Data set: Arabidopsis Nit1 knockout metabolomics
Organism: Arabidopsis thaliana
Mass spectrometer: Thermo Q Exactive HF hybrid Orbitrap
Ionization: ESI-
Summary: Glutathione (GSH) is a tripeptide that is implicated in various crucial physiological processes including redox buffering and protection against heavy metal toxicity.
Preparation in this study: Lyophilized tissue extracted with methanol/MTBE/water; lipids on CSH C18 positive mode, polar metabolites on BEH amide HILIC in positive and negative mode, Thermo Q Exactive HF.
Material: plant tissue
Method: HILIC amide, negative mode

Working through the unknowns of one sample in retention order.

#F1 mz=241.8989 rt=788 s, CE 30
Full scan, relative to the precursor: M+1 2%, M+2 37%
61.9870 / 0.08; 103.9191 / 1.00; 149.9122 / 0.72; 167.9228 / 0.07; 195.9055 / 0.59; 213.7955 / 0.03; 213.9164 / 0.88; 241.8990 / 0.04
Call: Reads as inorganic or metal-containing ion. Estimated probability 0.80.

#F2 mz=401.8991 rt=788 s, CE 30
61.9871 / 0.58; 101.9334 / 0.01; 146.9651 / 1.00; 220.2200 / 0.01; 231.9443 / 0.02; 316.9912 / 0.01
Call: Likely salt cluster ion: N5O15Na4-. Estimated probability 0.97.

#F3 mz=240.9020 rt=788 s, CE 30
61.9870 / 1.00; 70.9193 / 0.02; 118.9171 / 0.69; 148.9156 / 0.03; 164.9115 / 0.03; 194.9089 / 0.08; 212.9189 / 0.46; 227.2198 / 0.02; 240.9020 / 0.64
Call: Reads as inorganic or metal-containing ion. Estimated probability 0.80.

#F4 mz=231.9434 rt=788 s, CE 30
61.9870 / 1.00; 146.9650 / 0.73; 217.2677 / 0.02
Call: Likely salt cluster ion: N3O9Na2-. Estimated probability 0.97.

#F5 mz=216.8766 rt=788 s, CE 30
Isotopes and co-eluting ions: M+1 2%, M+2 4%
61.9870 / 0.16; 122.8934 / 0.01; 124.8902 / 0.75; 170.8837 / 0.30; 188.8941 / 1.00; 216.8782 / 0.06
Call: Reads as inorganic or metal-containing ion. Estimated probability 0.80.

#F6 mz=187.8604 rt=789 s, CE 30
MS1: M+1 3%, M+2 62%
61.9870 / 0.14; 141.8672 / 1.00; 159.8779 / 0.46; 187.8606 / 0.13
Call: Reads as inorganic or metal-containing ion. Estimated probability 0.80.

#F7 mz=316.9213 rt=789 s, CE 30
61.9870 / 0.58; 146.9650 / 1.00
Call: Likely salt cluster ion: N4O12Na3-. This scan alone may not settle the call. Estimated probability 0.89.

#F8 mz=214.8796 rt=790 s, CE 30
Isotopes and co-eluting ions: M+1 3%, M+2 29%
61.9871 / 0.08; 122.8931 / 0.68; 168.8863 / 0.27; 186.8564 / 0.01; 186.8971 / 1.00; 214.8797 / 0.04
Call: Reads as inorganic or metal-containing ion. Estimated probability 0.80.

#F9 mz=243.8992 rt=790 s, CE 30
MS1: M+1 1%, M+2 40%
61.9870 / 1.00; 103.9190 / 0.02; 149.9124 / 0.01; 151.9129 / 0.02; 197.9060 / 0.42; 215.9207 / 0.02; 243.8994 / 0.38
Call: Reads as inorganic or metal-containing ion. This scan alone may not settle the call. Estimated probability 0.78.

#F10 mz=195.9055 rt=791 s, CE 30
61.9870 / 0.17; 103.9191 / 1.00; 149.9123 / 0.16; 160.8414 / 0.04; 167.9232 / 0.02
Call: Reads as inorganic or metal-containing ion. Estimated probability 0.80.

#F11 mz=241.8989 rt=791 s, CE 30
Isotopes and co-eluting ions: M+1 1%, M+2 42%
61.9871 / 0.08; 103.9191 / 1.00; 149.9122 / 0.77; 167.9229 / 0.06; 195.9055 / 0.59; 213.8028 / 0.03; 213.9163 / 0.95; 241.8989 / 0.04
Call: Reads as inorganic or metal-containing ion. Estimated probability 0.80.

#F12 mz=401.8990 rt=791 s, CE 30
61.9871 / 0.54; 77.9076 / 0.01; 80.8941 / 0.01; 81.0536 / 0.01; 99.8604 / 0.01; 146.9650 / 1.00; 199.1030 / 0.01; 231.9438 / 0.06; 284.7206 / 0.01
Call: Likely salt cluster ion: N5O15Na4-. Estimated probability 0.97.

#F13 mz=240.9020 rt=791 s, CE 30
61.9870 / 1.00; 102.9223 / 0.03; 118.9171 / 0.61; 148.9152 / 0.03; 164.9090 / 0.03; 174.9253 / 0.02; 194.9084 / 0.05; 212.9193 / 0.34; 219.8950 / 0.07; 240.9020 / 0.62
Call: Reads as inorganic or metal-containing ion. Estimated probability 0.80.

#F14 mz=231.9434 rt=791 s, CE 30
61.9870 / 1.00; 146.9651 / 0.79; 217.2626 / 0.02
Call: Likely salt cluster ion: N3O9Na2-. Estimated probability 0.97.

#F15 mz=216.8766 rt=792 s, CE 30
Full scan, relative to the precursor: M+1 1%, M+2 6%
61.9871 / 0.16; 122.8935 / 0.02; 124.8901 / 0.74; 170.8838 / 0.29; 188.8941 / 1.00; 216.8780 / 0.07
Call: Reads as inorganic or metal-containing ion. Estimated probability 0.80.
